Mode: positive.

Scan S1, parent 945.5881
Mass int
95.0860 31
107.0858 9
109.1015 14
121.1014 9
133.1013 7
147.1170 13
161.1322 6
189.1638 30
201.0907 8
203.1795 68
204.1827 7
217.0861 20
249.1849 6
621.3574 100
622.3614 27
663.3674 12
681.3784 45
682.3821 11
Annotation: By mass alone: 147.1170 C11H15+, 109.1015 C8H13+, 107.0858 C8H11+, 95.0860 C7H11+. Formula: undetermined. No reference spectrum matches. Elutes at 9.4 min.

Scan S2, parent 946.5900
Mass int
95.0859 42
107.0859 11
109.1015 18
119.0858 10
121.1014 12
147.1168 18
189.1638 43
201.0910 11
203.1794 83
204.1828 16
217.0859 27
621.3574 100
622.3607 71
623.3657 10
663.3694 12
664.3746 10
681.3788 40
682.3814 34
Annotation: By mass alone: 147.1168 C11H15+, 119.0858 C9H11+, 109.1015 C8H13+, 107.0859 C8H11+, 95.0859 C7H11+. Formula: undetermined. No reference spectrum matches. Elutes at 9.5 min.

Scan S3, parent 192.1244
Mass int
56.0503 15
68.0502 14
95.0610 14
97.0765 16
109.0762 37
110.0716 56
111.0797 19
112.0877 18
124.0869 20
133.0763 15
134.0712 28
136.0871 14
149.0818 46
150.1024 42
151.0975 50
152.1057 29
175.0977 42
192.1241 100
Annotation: By mass alone: 151.0975 C7H11N4+, 150.1024 C8H12N3+, 136.0871 C7H10N3+, 134.0712 C7H8N3+, 133.0763 C8H9N2+, 124.0869 C6H10N3+, 110.0716 C5H8N3+, 109.0762 C6H9N2+, 97.0765 C5H9N2+, 95.0610 C5H7N2+. Formula: undetermined. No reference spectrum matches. Elutes at 10.7 min.

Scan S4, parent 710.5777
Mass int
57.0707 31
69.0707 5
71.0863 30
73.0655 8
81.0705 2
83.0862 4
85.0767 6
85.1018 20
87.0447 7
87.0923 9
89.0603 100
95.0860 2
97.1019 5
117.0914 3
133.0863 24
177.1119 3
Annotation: By mass alone: 89.0603 C4H9O2+, 87.0923 C4H11N2+, 87.0447 C4H7O2+, 85.1018 C6H13+. Formula: undetermined. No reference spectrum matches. Elutes at 8.7 min.

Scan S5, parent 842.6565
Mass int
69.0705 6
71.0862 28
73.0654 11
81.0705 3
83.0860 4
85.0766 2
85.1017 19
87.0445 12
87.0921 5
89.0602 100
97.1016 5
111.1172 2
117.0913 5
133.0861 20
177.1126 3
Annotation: By mass alone: 89.0602 C4H9O2+, 87.0921 C4H11N2+, 87.0445 C4H7O2+, 85.1017 C6H13+, 73.0654 C4H9O+, 71.0862 C5H11+, 69.0705 C5H9+. Formula: undetermined. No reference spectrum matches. Elutes at 8.6 min.

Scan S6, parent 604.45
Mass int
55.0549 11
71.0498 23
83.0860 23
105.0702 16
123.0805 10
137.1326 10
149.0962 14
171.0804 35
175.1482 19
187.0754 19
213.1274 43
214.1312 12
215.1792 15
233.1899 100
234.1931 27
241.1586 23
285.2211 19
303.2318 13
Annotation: By mass alone: 149.0962 C10H13O+, 137.1326 C10H17+, 123.0805 C8H11O+, 105.0702 C8H9+, 83.0860 C6H11+. Formula: undetermined. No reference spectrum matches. Elutes at 8.5 min.

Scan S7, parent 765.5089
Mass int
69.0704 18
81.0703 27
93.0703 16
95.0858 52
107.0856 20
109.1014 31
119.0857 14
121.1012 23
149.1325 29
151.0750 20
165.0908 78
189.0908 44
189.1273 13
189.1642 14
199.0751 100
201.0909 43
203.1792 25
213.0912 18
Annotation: By mass alone: 149.1325 C11H17+, 119.0857 C9H11+, 109.1014 C8H13+, 107.0856 C8H11+, 95.0858 C7H11+, 93.0703 C7H9+, 81.0703 C6H9+, 69.0704 C5H9+. Formula: undetermined. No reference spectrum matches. Elutes at 8.8 min.

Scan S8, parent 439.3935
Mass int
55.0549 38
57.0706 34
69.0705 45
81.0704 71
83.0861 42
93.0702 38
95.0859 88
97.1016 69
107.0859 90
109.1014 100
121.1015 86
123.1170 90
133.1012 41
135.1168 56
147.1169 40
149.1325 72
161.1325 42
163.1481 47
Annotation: By mass alone: 163.1481 C12H19+, 161.1325 C12H17+, 149.1325 C11H17+, 147.1169 C11H15+, 123.1170 C9H15+, 109.1014 C8H13+, 107.0859 C8H11+, 97.1016 C7H13+, 95.0859 C7H11+, 93.0702 C7H9+, 83.0861 C6H11+, 81.0704 C6H9+, 69.0705 C5H9+. Formula: undetermined. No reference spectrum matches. Elutes at 9.1 min.

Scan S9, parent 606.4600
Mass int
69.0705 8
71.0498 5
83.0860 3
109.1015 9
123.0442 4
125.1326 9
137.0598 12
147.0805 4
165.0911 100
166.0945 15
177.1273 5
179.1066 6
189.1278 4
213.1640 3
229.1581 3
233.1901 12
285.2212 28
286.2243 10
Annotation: By mass alone: 125.1326 C9H17+, 109.1015 C8H13+, 71.0498 C4H7O+. Formula: undetermined. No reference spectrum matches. Elutes at 8.7 min.

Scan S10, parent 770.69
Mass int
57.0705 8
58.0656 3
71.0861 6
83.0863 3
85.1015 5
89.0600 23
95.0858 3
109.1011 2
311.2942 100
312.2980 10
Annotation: By mass alone: 89.0600 C4H9O2+, 71.0861 C5H11+. Formula: undetermined. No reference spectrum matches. Elutes at 9.6 min.

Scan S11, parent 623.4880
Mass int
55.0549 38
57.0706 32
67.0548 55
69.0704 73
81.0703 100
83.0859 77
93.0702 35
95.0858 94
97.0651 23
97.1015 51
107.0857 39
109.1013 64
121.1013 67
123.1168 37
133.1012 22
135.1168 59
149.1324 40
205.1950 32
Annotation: By mass alone: 149.1324 C11H17+, 123.1168 C9H15+, 109.1013 C8H13+, 107.0857 C8H11+, 97.1015 C7H13+, 97.0651 C6H9O+, 95.0858 C7H11+, 93.0702 C7H9+, 83.0859 C6H11+, 81.0703 C6H9+, 69.0704 C5H9+, 67.0548 C5H7+. Formula: undetermined. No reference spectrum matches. Elutes at 8.2 min.

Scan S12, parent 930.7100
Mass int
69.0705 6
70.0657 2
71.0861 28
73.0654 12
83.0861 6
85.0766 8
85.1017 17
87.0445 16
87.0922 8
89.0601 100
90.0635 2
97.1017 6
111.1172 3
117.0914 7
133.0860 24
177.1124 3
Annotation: By mass alone: 117.0914 C6H13O2+, 97.1017 C7H13+, 89.0601 C4H9O2+, 87.0922 C4H11N2+, 87.0445 C4H7O2+, 85.1017 C6H13+, 85.0766 C4H9N2+, 83.0861 C6H11+, 73.0654 C4H9O+, 71.0861 C5H11+, 69.0705 C5H9+. Formula: undetermined. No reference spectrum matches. Elutes at 8.6 min.

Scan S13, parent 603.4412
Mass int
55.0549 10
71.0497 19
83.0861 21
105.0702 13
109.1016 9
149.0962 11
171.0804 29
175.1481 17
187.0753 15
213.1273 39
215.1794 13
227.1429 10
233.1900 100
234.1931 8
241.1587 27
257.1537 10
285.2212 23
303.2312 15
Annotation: By mass alone: 149.0962 C10H13O+, 109.1016 C8H13+, 105.0702 C8H9+, 83.0861 C6H11+, 71.0497 C4H7O+. Formula: undetermined. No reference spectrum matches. Elutes at 8.5 min.

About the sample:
Species: Euphorbiaceae
MS platform: Q-Exactive Plus
Preparation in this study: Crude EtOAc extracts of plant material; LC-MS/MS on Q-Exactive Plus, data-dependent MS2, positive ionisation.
Extract: ethyl acetate
Setting: New Caledonia
Material: plant crude extract
Method: Q-Exactive Plus, ddMS2, positive mode
Title: New Caledonian Euphorbiaceae part2
